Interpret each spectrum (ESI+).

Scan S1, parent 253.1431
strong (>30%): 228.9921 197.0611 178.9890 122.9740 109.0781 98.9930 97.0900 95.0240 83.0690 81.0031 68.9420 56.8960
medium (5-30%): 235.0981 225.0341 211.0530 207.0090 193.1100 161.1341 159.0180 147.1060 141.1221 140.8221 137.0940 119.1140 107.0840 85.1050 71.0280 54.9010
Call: Neutral losses: C6H10O4 to 107.0840. Elutes at 42.7 min.

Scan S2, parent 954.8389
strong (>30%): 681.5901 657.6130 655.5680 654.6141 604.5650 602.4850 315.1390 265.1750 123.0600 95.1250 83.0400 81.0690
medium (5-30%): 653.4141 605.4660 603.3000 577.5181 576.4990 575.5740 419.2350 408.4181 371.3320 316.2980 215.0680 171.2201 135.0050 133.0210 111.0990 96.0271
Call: Tentative composition C61H110NO6+. What was isolated is the M+2 isotope of that ion. Elutes at 42.7 min.

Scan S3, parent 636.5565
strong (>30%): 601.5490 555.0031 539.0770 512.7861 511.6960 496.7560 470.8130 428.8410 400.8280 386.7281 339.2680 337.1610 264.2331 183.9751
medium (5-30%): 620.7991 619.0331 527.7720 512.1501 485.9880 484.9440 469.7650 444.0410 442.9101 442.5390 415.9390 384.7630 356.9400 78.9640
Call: Reads as inorganic or metal-containing ion. (p = 0.65). Elutes at 42.7 min.

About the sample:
Organism or sample type: Homo sapiens
Instrument: Orbitrap Eclipse
Sample: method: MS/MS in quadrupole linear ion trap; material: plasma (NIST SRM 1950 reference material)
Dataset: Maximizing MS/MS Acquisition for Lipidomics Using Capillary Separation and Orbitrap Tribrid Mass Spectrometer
